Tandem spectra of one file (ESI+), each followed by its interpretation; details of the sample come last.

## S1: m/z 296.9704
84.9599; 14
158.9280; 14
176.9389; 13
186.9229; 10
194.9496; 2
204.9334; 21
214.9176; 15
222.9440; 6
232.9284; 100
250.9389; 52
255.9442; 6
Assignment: Reads as inorganic or metal-containing ion. (p = 0.80). RT = 4.0 min

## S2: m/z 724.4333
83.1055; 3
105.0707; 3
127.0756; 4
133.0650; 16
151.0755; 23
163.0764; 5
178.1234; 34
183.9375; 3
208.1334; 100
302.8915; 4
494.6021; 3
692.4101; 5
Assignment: Tentative formulas, best first: C42H63NO7P+ (score 0.16, explains 82%). RT = 4.0 min

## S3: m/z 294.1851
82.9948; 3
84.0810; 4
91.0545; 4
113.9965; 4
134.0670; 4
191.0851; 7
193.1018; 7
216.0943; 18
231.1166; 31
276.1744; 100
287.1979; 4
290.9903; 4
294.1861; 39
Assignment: Likely E-10-Hydroxyamitriptyline, CN(C)CCC=C1c2ccccc2CC(O)c2ccccc21 (C20H23NO, [M+H]+). (p = 0.73). RT = 4.0 min.
Chance of each structure for C20H23NO [M+H]+: E-10-Hydroxyamitriptyline, CN(C)CCC=C1c2ccccc2CC(O)c2ccccc21: 0.73; CN(C)CCCC1(O)C=c2ccccc2=Cc2ccccc21: 0.04; CN(C)CCCC1(O)c2ccccc2C=Cc2ccccc21: 0.04; other: 0.19
Annotated peaks: m/z 84.0810 C5H10N+; m/z 191.0851 C15H11+; m/z 193.1018 C15H13+; m/z 216.0943 C17H12+•; m/z 231.1166 C18H15+ (C2H9NO lost); m/z 276.1744 C20H22N+ (H2O lost); m/z 294.1861 C20H24NO+ precursor

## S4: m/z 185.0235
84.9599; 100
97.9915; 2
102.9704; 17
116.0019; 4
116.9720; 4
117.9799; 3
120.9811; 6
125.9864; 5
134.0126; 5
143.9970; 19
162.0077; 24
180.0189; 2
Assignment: Likely calcium adduct ion: CaC5H9N2O3+. (p = 0.93). RT = 4.0 min

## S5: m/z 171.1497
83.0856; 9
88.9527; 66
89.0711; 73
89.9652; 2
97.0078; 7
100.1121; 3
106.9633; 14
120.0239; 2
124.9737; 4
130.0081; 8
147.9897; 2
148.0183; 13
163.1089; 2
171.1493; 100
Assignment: Ion formula C9H19N2O+; adduct and structure open. A better scan would help confirm this. RT = 4.0 min

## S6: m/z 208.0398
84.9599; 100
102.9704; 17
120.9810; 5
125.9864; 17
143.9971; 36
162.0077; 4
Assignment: Likely calcium adduct ion: CaC7H10N3O2+. (p = 0.80). RT = 4.1 min

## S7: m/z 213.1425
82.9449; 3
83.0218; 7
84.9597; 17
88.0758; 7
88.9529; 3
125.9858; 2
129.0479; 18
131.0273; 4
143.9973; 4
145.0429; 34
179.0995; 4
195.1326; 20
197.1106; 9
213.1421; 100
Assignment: Neutral losses: H2O to 195.1326. RT = 4.1 min

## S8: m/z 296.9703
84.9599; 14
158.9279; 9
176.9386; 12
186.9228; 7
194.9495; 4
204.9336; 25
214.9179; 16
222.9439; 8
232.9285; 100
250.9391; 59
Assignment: Reads as inorganic or metal-containing ion. (p = 0.80). RT = 4.1 min

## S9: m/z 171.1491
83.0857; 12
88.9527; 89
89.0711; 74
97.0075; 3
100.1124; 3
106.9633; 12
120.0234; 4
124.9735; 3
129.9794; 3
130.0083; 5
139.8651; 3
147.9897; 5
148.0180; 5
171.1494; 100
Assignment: Tentative composition C9H19N2O+. This spectrum alone may not be enough to confirm it. RT = 4.1 min

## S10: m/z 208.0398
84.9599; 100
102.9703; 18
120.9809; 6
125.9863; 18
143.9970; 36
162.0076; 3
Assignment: Likely calcium adduct ion: CaC7H10N3O2+. (p = 0.80). RT = 4.2 min

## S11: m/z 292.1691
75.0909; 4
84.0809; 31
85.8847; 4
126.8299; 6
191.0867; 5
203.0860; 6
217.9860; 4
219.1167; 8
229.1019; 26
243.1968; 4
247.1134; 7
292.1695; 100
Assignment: C20H22NO+; most likely C20H21NO as [M+H]+. No structure assigned. (p = 0.88). RT = 4.2 min.
Chance of each structure for C20H21NO [M+H]+: CN(C)CCC=C1c2ccccc2C2OC2c2ccccc21: 0.24; CN(C)CCC=C1c2ccccc2CC(=O)c2ccccc21 (in silico): 0.14; other: 0.62
Annotated peaks: m/z 84.0809 C5H10N+; m/z 191.0867 C15H11+; m/z 203.0860 C16H11+ (C4H11NO lost); m/z 219.1167 C17H15+ (C3H7NO lost); m/z 229.1019 C18H13+ (C2H9NO lost); m/z 292.1695 C20H22NO+ precursor

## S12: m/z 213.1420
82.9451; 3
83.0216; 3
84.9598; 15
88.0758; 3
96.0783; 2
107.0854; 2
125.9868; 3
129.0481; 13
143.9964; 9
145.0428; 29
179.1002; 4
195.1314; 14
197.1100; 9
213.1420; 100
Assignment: Neutral losses: H2O to 195.1314. RT = 4.2 min

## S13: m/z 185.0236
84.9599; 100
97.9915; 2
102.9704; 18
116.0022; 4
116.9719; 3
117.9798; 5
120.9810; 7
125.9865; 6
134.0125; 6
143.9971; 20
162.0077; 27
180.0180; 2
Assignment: Likely calcium adduct ion: CaC5H9N2O3+. (p = 0.93). RT = 4.2 min

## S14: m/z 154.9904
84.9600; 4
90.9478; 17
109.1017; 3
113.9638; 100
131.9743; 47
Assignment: Reads as inorganic or metal-containing ion. (p = 0.80). RT = 4.2 min

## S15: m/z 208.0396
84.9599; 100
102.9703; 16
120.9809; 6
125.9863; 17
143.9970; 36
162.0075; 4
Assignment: Likely calcium adduct ion: CaC7H10N3O2+. (p = 0.80). RT = 4.3 min

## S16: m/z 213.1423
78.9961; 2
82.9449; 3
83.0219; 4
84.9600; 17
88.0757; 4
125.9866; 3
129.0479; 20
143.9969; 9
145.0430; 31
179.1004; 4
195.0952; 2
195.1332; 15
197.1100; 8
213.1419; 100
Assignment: Unassigned. RT = 4.3 min

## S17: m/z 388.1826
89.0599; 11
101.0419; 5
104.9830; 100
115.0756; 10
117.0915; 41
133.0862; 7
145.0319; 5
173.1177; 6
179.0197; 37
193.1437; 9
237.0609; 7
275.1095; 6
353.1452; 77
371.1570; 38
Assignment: C15H34NO6S2+; most likely C15H30O6S2 as [M+NH4]+. No structure assigned. (p = 0.87). RT = 4.4 min.
Annotated peaks: m/z 89.0599 C4H9O2+; m/z 101.0419 C5H9S+; m/z 104.9830 C3H5S2+; m/z 115.0756 C6H11O2+; m/z 117.0915 C6H13O2+; m/z 133.0862 C6H13O3+; m/z 145.0319 C6H9O2S+; m/z 173.1177 C9H17O3+; m/z 179.0197 C6H11O2S2+; m/z 193.1437 C9H21O4+; m/z 353.1452 C15H29O5S2+ (H2O + NH3 lost); m/z 371.1570 C15H31O6S2+ (NH3 lost)

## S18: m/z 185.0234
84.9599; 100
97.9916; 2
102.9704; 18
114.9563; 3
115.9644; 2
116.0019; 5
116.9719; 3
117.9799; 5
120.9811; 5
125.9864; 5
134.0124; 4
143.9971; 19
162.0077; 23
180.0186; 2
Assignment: Likely calcium adduct ion: CaC5H9N2O3+. (p = 0.93). RT = 4.4 min

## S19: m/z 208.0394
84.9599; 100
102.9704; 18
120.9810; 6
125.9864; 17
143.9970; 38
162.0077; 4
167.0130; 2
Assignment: Likely calcium adduct ion: CaC7H10N3O2+. (p = 0.80). RT = 4.4 min

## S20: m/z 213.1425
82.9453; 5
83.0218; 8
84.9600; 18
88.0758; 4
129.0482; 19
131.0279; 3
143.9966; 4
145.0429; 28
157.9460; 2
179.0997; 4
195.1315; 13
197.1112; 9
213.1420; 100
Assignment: Neutral losses: H2O to 195.1315. RT = 4.4 min

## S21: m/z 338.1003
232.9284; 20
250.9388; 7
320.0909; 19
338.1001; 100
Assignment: Ion formula C17H17NNaO5+; adduct and structure open. Another ion of the same compound would help confirm this. RT = 4.4 min

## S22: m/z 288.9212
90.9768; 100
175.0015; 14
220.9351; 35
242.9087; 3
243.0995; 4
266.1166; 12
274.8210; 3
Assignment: Reads as inorganic or metal-containing ion. (p = 0.80). RT = 4.4 min

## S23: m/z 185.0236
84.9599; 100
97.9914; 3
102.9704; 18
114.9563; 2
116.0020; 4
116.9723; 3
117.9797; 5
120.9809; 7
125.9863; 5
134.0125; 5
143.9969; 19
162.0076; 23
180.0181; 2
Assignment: Likely calcium adduct ion: CaC5H9N2O3+. (p = 0.93). RT = 4.4 min

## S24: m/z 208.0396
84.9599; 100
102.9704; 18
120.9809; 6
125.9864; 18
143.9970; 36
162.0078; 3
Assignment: Likely calcium adduct ion: CaC7H10N3O2+. (p = 0.80). RT = 4.5 min

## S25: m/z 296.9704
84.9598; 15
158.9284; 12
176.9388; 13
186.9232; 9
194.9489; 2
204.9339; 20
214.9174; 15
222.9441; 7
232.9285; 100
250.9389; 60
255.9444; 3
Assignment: Reads as inorganic or metal-containing ion. (p = 0.80). RT = 4.5 min

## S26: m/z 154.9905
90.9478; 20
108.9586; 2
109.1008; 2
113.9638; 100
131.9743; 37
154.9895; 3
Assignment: Reads as inorganic or metal-containing ion. (p = 0.80). RT = 4.5 min

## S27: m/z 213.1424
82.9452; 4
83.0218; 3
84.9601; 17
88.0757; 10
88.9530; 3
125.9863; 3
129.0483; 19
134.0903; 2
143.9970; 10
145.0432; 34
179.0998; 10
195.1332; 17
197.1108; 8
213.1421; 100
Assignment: Neutral losses: H2O to 195.1332. RT = 4.5 min

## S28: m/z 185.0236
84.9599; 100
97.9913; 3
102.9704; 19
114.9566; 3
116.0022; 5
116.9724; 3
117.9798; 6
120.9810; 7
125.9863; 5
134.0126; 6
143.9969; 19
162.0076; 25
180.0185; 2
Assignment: Likely calcium adduct ion: CaC5H9N2O3+. (p = 0.93). RT = 4.5 min

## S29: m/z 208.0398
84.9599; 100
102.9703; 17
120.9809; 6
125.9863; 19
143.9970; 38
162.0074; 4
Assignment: Likely calcium adduct ion: CaC7H10N3O2+. (p = 0.80). RT = 4.6 min

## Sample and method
Instrument: Q-Exactive
Run type: pooled QC
Study: DOM Scripps Pier - 02162016 - concentration
Accession: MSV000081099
